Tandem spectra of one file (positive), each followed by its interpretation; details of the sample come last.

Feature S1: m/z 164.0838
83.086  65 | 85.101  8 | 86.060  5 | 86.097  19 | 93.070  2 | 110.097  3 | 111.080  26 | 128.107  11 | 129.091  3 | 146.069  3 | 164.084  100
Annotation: Tentative composition C7H15ClNO+. It comes off at 5.5 min.
Peak formulas, by exact mass: 164.084 precursor | 128.107 C7H14NO+ (loss of HCl) | 110.097 C7H12N+ (loss of H3ClO) | 86.097 C5H12N+ (loss of C2H3ClO) | 86.060 C4H8NO+ (loss of C3H7Cl) | 85.101 C6H13+ (loss of CH2ClNO) | 83.086 C6H11+ (loss of CH4ClNO)
Chance of each structure for C7H14ClNO [M+H]+: 7-chloroheptanamide, NC(=O)CCCCCCCl (23%) | not listed (77%)

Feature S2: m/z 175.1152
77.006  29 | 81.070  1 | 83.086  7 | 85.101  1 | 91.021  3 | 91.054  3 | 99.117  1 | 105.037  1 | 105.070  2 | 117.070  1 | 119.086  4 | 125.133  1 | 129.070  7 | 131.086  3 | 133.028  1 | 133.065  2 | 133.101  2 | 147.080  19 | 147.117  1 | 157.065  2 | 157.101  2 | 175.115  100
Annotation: Low-mass fragments fit 83.086 C6H11+. No formula scored well. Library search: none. It comes off at 5.9 min.

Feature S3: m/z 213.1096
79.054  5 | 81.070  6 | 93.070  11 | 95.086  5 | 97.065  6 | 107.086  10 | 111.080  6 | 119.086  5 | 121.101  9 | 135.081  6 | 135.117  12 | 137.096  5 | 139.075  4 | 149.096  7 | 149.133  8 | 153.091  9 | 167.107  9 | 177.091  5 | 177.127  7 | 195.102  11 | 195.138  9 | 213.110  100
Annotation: Ion C9H18NaO4+, likely [M+Na]+ of C9H18O4; structure open. This ion alone may not settle the call. It comes off at 5.4 min.
Peak formulas, by exact mass: 213.110 precursor | 153.091 C9H13O2+ (loss of H5NaO2) | 139.075 C8H11O2+ (loss of CH7NaO2) | 137.096 C9H13O+ (loss of H5NaO3) | 135.081 C9H11O+ (loss of H7NaO3) | 119.086 C9H11+ (loss of H7NaO4) | 111.080 C7H11O+ | 107.086 C8H11+ | 97.065 C6H9O+ | 95.086 C7H11+ | 93.070 C7H9+ | 81.070 C6H9+ | 79.054 C6H7+

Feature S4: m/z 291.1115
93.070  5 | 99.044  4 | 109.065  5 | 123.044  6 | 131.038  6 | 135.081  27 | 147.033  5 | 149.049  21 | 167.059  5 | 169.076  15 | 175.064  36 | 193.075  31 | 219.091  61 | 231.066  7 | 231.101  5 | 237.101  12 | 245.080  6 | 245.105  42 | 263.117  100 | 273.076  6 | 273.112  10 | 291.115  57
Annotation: Reads as calcium adduct ion (CaC11H23O6+). It comes off at 5.3 min.

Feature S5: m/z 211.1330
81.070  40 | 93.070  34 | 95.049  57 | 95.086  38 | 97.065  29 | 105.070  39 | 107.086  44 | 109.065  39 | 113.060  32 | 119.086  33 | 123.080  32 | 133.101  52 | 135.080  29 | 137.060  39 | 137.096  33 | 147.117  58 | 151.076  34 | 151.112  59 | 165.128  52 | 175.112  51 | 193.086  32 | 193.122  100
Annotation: Losses from the precursor: H2O to 193.122, CH2O2 to 165.128, C2H4O2 to 151.112, CH2O2 + H2O to 147.117. Low-mass fragments fit 165.128 C11H17O+, 151.112 C10H15O+, 151.076 C9H11O2+, 147.117 C11H15+, 137.096 C9H13O+, 137.060 C8H9O2+, 135.080 C9H11O+, 133.101 C10H13+, 123.080 C8H11O+, 119.086 C9H11+, 113.060 C6H9O2+, 109.065 C7H9O+, 107.086 C8H11+, 105.070 C8H9+, 97.065 C6H9O+, 95.086 C7H11+, 95.049 C6H7O+, 93.070 C7H9+, 81.070 C6H9+. No formula scored well. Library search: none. It comes off at 5.9 min.

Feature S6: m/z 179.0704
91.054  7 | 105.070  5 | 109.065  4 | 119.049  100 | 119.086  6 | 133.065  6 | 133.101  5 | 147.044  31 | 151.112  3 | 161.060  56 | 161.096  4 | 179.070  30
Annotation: Likely Coniferyl aldehyde, COc1cc(C=CC=O)ccc1O or a close isomer (C10H10O3, [M+H]+). Likely class: Phenols. It comes off at 6.0 min.
Peak formulas, by exact mass: 179.070 precursor | 161.060 C10H9O2+ (loss of H2O) | 147.044 C9H7O2+ (loss of CH4O) | 133.065 C9H9O+ (loss of CH2O2) | 119.049 C8H7O+ (loss of C2H4O2) | 109.065 C7H9O+ (loss of C3H2O2) | 105.070 C8H9+ (loss of C2H2O3) | 91.054 C7H7+ (loss of C3H4O3)
Chance of each structure for C10H10O3 [M+H]+: Coniferyl aldehyde, COc1cc(C=CC=O)ccc1O (23%) | 3-(3-hydroxy-4-methoxyphenyl)prop-2-enal, COc1ccc(C=CC=O)cc1O (7%) | 3-(2-hydroxy-3-methoxyphenyl)prop-2-enal, COc1cccc(C=CC=O)c1O (4%) | not listed (66%)

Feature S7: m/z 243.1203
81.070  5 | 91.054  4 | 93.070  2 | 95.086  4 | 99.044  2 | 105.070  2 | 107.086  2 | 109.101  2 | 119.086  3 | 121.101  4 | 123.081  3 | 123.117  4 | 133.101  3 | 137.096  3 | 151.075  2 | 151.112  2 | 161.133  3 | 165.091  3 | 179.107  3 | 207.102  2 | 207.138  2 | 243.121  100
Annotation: Tentative composition C10H20NaO5+. This ion alone may not settle the call. It comes off at 5.6 min.
Peak formulas, by exact mass: 243.121 precursor | 165.091 C10H13O2+ (loss of H7NaO3) | 151.112 C10H15O+ (loss of H5NaO4) | 151.075 C9H11O2+ (loss of CH9NaO3) | 137.096 C9H13O+ | 133.101 C10H13+ | 123.117 C9H15+ | 123.081 C8H11O+ | 119.086 C9H11+ | 109.101 C8H13+ | 107.086 C8H11+ | 105.070 C8H9+ | 99.044 C5H7O2+ | 95.086 C7H11+ | 93.070 C7H9+ | 91.054 C7H7+ | 81.070 C6H9+

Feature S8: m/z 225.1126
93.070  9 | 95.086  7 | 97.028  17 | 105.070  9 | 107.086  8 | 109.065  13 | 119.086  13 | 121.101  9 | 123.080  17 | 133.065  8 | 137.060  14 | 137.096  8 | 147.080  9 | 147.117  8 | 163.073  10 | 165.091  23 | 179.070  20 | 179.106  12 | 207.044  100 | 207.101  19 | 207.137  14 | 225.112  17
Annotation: Tentative composition C12H17O4+. It comes off at 5.7 min.
Peak formulas, by exact mass: 225.112 precursor | 207.101 C12H15O3+ (loss of H2O) | 179.106 C11H15O2+ (loss of CH2O2) | 179.070 C10H11O3+ (loss of C2H6O) | 165.091 C10H13O2+ (loss of C2H4O2) | 147.117 C11H15+ (loss of CH2O4) | 147.080 C10H11O+ (loss of C2H6O3) | 137.096 C9H13O+ (loss of C3H4O3) | 137.060 C8H9O2+ (loss of C4H8O2) | 133.065 C9H9O+ (loss of C3H8O3) | 123.080 C8H11O+ | 119.086 C9H11+ | 109.065 C7H9O+ | 107.086 C8H11+ | 105.070 C8H9+ | 97.028 C5H5O2+ | 95.086 C7H11+ | 93.070 C7H9+

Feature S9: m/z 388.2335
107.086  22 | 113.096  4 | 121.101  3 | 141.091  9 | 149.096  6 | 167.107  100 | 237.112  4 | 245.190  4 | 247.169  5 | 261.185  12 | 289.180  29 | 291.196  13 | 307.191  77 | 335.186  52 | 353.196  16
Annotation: Ion C19H34NO7+, likely [M+NH4]+ of C19H30O7; structure open. It comes off at 6.3 min.
Peak formulas, by exact mass: 353.196 C19H29O6+ (loss of H2O + NH3) | 335.186 C19H27O5+ (loss of 2 H2O + NH3) | 307.191 C18H27O4+ (loss of CH7NO3) | 291.196 C18H27O3+ (loss of CH7NO4) | 289.180 C18H25O3+ (loss of CH9NO4) | 261.185 C17H25O2+ | 247.169 C16H23O2+ | 167.107 C10H15O2+ | 149.096 C10H13O+ | 141.091 C8H13O2+ | 113.096 C7H13O+ | 107.086 C8H11+

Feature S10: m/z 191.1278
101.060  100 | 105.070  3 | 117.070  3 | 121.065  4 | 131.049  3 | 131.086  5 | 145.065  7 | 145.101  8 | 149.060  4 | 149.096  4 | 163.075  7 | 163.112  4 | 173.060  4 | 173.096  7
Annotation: Ion C9H19O4+, likely [M+H]+ of C9H18O4; structure open. It comes off at 5.4 min.
Peak formulas, by exact mass: 101.060 C5H9O2+ (loss of C4H10O2)
Chance of each structure for C9H18O4 [M+H]+: 1-(1-methoxypropan-2-yloxy)propan-2-yl acetate, COCC(C)OCC(C)OC(C)=O (11%) | not listed (89%)

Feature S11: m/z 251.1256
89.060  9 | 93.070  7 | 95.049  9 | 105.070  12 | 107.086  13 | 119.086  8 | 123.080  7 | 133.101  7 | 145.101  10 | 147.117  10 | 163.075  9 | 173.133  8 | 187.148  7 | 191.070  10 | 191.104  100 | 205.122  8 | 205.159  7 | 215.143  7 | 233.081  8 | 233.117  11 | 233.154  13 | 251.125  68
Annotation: Ion C12H20NaO4+, likely [M+Na]+ of C12H20O4; structure open. It comes off at 5.9 min.
Peak formulas, by exact mass: 251.125 precursor | 191.104 C10H16NaO2+ (loss of C2H4O2) | 163.075 C10H11O2+ (loss of C2H9NaO2) | 147.117 C11H15+ | 145.101 C11H13+ | 133.101 C10H13+ | 123.080 C8H11O+ | 119.086 C9H11+ | 107.086 C8H11+ | 105.070 C8H9+ | 95.049 C6H7O+ | 93.070 C7H9+ | 89.060 C4H9O2+

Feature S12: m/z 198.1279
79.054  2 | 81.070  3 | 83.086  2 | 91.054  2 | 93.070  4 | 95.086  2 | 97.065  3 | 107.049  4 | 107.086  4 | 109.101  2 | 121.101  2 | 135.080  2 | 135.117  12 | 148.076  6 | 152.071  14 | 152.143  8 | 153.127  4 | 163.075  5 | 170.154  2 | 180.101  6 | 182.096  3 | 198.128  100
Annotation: Tentative composition C14H16N+. This spectrum alone may not be enough to confirm it. It comes off at 5.8 min.

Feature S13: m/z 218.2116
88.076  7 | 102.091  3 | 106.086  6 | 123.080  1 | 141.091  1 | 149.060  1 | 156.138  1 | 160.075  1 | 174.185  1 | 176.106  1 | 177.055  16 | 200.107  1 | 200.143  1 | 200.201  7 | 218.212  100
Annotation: Ion C12H28NO2+, likely [M+H]+ of C12H27NO2; structure open. It comes off at 5.6 min.
Peak formulas, by exact mass: 218.212 precursor | 200.201 C12H26NO+ (loss of H2O) | 174.185 C10H24NO+ (loss of C2H4O) | 156.138 C9H18NO+ (loss of C3H10O) | 106.086 C4H12NO2+ | 102.091 C5H12NO+ | 88.076 C4H10NO+
Chance of each structure: 2-[2-hydroxyethyl(octyl)amino]ethanol, CCCCCCCCN(CCO)CCO as [M+H]+ (34%) | Dodecanoic acid, CCCCCCCCCCCC(=O)O as [M+NH4]+ (21%) | not listed (45%)

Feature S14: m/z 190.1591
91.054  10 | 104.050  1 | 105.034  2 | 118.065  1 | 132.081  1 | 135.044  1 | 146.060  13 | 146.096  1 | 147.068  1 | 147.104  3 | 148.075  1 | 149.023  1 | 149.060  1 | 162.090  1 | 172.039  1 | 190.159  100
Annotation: Ion formula C13H20N+; adduct and structure open. Possibly formed in the source. It comes off at 5.7 min.
Peak formulas, by exact mass: 190.159 precursor | 147.104 C10H13N+• | 146.096 C10H12N+ (loss of C3H8) | 132.081 C9H10N+ (loss of C4H10) | 118.065 C8H8N+ (loss of C5H12) | 91.054 C7H7+ (loss of C6H13N)

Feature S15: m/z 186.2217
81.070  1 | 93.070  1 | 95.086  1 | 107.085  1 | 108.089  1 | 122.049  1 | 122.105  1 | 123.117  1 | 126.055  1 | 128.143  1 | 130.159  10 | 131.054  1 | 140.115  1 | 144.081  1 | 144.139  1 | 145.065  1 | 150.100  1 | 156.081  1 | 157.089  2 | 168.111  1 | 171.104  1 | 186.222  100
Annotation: Ion formula C12H28N+; adduct and structure open. It comes off at 5.9 min.

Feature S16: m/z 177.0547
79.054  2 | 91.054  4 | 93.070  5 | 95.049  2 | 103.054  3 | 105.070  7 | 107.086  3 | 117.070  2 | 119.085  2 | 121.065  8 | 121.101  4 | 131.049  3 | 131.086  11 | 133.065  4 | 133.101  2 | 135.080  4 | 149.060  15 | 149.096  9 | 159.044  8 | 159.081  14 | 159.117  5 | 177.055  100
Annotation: Ion formula C10H9O3+; adduct and structure open. A better scan would help confirm this. It comes off at 5.6 min.
Peak formulas, by exact mass: 177.055 precursor | 159.044 C10H7O2+ (loss of H2O) | 149.060 C9H9O2+ (loss of CO) | 133.065 C9H9O+ (loss of CO2) | 131.049 C9H7O+ (loss of CH2O2) | 121.065 C8H9O+ (loss of C2O2) | 105.070 C8H9+ (loss of C2O3) | 103.054 C8H7+ (loss of C2H2O3) | 95.049 C6H7O+ (loss of C4H2O2) | 93.070 C7H9+ (loss of C3O3) | 91.054 C7H7+ (loss of C3H2O3) | 79.054 C6H7+ (loss of C4H2O3)

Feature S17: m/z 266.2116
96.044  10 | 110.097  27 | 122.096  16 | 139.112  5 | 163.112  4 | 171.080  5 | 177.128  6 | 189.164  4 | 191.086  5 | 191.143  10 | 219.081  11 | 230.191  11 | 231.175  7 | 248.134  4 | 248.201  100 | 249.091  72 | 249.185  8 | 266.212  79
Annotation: Ion C16H28NO2+, likely [M+H]+ of C16H27NO2; structure open. It comes off at 5.9 min.
Peak formulas, by exact mass: 266.212 precursor | 249.185 C16H25O2+ (loss of NH3) | 248.201 C16H26NO+ (loss of H2O) | 231.175 C16H23O+ (loss of H2O + NH3) | 230.191 C16H24N+ (loss of 2 H2O) | 191.143 C13H19O+ (loss of C3H9NO) | 177.128 C12H17O+ (loss of C4H11NO) | 163.112 C11H15O+ | 139.112 C9H15O+ | 122.096 C8H12N+ | 110.097 C7H12N+ | 96.044 C5H6NO+

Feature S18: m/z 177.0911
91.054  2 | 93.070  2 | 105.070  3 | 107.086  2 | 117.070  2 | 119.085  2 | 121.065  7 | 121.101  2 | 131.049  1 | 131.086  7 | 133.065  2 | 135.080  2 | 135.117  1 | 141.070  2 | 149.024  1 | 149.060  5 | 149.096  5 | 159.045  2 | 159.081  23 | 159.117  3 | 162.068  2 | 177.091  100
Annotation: Ion formula C11H13O2+; adduct and structure open. A better scan would help confirm this. It comes off at 6.1 min.
Peak formulas, by exact mass: 177.091 precursor | 159.081 C11H11O+ (loss of H2O) | 149.096 C10H13O+ (loss of CO) | 149.060 C9H9O2+ (loss of C2H4) | 141.070 C11H9+ (loss of 2 H2O) | 135.080 C9H11O+ (loss of C2H2O) | 133.065 C9H9O+ (loss of C2H4O) | 131.086 C10H11+ (loss of CH2O2) | 131.049 C9H7O+ (loss of C2H6O) | 121.065 C8H9O+ (loss of C3H4O) | 119.085 C9H11+ (loss of C2H2O2) | 117.070 C9H9+ (loss of C2H4O2) | 107.086 C8H11+ (loss of C3H2O2) | 105.070 C8H9+ (loss of C3H4O2) | 93.070 C7H9+ (loss of C4H4O2) | 91.054 C7H7+ (loss of C4H6O2)

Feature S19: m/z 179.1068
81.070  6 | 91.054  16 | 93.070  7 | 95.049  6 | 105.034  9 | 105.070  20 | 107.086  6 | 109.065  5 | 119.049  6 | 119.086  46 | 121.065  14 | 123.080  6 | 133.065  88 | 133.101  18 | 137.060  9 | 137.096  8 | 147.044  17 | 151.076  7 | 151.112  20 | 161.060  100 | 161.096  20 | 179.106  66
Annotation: Ion formula C11H15O2+; adduct and structure open. It comes off at 5.5 min.
Peak formulas, by exact mass: 179.106 precursor | 161.096 C11H13O+ (loss of H2O) | 151.112 C10H15O+ (loss of CO) | 151.076 C9H11O2+ (loss of C2H4) | 137.096 C9H13O+ (loss of C2H2O) | 137.060 C8H9O2+ (loss of C3H6) | 133.101 C10H13+ (loss of CH2O2) | 133.065 C9H9O+ (loss of C2H6O) | 123.080 C8H11O+ (loss of C3H4O) | 121.065 C8H9O+ (loss of C3H6O) | 119.086 C9H11+ (loss of C2H4O2) | 119.049 C8H7O+ (loss of C3H8O) | 109.065 C7H9O+ (loss of C4H6O) | 107.086 C8H11+ (loss of C3H4O2) | 105.070 C8H9+ (loss of C3H6O2) | 105.034 C7H5O+ (loss of C4H10O) | 95.049 C6H7O+ (loss of C5H8O) | 93.070 C7H9+ (loss of C4H6O2) | 91.054 C7H7+ (loss of C4H8O2) | 81.070 C6H9+ (loss of C5H6O2)

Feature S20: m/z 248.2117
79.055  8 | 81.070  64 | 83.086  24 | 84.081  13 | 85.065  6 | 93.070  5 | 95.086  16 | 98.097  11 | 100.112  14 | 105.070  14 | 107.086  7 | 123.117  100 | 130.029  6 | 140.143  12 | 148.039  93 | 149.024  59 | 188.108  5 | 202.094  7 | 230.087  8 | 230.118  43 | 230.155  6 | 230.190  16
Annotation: Low-mass fragments fit 140.143 C9H18N+, 123.117 C9H15+, 107.086 C8H11+, 105.070 C8H9+, 100.112 C6H14N+, 98.097 C6H12N+, 95.086 C7H11+, 93.070 C7H9+, 84.081 C5H10N+, 83.086 C6H11+, 81.070 C6H9+, 79.055 C6H7+. No formula scored well. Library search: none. It comes off at 6.2 min.

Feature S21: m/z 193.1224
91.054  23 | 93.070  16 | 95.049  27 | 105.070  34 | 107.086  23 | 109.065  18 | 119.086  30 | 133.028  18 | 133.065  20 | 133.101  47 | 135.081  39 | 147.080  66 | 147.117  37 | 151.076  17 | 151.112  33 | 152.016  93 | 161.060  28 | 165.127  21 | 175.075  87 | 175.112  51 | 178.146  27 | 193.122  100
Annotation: Ion formula C12H17O2+; adduct and structure open. It comes off at 5.7 min.
Peak formulas, by exact mass: 193.122 precursor | 175.112 C12H15O+ (loss of H2O) | 165.127 C11H17O+ (loss of CO) | 151.112 C10H15O+ (loss of C2H2O) | 151.076 C9H11O2+ (loss of C3H6) | 147.117 C11H15+ (loss of CH2O2) | 147.080 C10H11O+ (loss of C2H6O) | 135.081 C9H11O+ (loss of C3H6O) | 133.101 C10H13+ (loss of C2H4O2) | 133.065 C9H9O+ (loss of C3H8O) | 119.086 C9H11+ (loss of C3H6O2) | 109.065 C7H9O+ (loss of C5H8O) | 107.086 C8H11+ (loss of C4H6O2) | 105.070 C8H9+ (loss of C4H8O2) | 95.049 C6H7O+ (loss of C6H10O) | 93.070 C7H9+ | 91.054 C7H7+

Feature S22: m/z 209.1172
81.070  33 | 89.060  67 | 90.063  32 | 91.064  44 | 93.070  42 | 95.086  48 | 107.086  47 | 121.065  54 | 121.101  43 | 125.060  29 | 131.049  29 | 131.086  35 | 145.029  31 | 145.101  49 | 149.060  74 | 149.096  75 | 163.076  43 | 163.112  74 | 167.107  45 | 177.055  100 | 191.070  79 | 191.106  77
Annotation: Losses from the precursor: H2O to 191.106, CH2O2 to 163.112, C2H4O2 to 149.096, CH2O2 + H2O to 145.101. Low-mass fragments fit 167.107 C10H15O2+, 163.112 C11H15O+, 149.096 C10H13O+, 145.101 C11H13+, 131.086 C10H11+, 125.060 C7H9O2+, 121.065 C8H9O+, 107.086 C8H11+, 95.086 C7H11+, 93.070 C7H9+, 89.060 C4H9O2+, 81.070 C6H9+. Commonly read as 89.060 (polyethylene glycol unit), though other structures fit. No formula scored well. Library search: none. It comes off at 5.3 min.

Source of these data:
Source given for the study: environmental samples
Instrument: Q Exactive
Material: aerosol filter extract
Project: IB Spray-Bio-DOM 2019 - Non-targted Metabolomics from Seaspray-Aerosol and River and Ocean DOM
